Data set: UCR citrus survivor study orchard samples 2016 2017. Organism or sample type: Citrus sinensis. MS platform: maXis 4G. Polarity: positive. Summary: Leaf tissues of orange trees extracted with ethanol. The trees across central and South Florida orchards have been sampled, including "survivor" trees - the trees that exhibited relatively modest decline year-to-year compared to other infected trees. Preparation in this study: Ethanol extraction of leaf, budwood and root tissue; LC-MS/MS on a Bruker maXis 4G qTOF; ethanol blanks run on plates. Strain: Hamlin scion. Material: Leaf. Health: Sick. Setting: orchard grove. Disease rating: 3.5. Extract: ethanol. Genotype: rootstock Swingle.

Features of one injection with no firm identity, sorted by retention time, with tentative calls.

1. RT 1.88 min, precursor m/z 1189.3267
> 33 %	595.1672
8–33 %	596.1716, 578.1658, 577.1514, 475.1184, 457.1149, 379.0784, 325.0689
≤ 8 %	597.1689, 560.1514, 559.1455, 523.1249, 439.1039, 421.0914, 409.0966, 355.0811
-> Composition C54H61O30+; not identified further. Much of the strong signal is not assigned to this ion.

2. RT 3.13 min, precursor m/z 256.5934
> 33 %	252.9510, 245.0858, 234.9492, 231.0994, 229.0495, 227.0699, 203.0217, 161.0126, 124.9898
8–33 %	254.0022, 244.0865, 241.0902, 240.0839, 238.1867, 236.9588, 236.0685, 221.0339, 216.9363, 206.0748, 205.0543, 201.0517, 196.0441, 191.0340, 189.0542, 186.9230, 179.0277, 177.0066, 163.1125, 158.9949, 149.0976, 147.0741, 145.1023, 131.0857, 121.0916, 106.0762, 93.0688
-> No formula scored well. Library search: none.

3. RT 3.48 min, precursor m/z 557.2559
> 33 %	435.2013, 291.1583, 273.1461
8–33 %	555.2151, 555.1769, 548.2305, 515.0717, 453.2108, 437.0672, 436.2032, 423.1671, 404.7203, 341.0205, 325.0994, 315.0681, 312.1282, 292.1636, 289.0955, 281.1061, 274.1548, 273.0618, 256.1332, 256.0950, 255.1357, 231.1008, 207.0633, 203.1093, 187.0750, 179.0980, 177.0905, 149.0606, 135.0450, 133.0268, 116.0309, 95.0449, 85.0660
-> C27H41O12+; most likely C27H40O12 as [M+H]+. No structure assigned. This scan alone may not settle the call. Estimated probability 0.86.
Peaks: 453.2108 C23H33O9+; 435.2013 C23H31O8+; 423.1671 C21H27O9+; 315.0681 C13H15O9+; 291.1583 C17H23O4+; 273.1461 C17H21O3+; 273.0618 C11H13O8+; 255.1357 C17H19O2+; 231.1008 C14H15O3+; 207.0633 C11H11O4+; 187.0750 C12H11O2+; 177.0905 C11H13O2+; 149.0606 C9H9O2+; 135.0450 C8H7O2+; 133.0268 C8H5O2+; 85.0660 C5H9O+

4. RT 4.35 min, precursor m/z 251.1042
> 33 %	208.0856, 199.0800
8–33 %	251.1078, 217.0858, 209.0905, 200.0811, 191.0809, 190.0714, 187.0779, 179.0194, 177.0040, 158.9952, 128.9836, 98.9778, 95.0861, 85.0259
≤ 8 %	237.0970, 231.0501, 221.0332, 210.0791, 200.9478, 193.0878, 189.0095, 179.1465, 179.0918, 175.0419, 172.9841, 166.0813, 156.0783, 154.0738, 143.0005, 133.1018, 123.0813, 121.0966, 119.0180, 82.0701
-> Fragments with one fitting formula: 133.1018 C10H13+, 123.0813 C8H11O+, 95.0861 C7H11+. No formula scored well. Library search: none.

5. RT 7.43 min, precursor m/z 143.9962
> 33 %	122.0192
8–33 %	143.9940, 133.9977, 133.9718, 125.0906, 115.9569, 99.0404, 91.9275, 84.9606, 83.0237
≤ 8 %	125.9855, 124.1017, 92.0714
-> Fragments with one fitting formula: 83.0237 C3H3N2O+. No formula scored well. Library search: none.

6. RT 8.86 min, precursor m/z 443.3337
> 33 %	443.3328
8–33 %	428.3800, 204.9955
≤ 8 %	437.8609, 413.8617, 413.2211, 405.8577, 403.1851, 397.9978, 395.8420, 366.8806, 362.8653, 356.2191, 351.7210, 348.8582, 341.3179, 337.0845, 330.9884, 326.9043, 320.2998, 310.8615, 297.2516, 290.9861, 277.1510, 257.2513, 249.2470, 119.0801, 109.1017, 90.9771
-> Fragments with one fitting formula: 119.0801 C4H11N2O2+, 109.1017 C8H13+. No formula scored well. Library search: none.

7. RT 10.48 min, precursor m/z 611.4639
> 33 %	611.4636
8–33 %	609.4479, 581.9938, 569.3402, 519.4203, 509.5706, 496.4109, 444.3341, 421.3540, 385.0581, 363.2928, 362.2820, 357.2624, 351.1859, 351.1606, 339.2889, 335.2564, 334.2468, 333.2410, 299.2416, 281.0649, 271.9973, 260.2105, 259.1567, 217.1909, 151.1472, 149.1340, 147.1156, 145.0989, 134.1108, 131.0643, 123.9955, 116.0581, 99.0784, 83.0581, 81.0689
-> Composition C39H63O5+; not identified further. This scan alone may not settle the call. Much of the strong signal is not assigned to this ion.
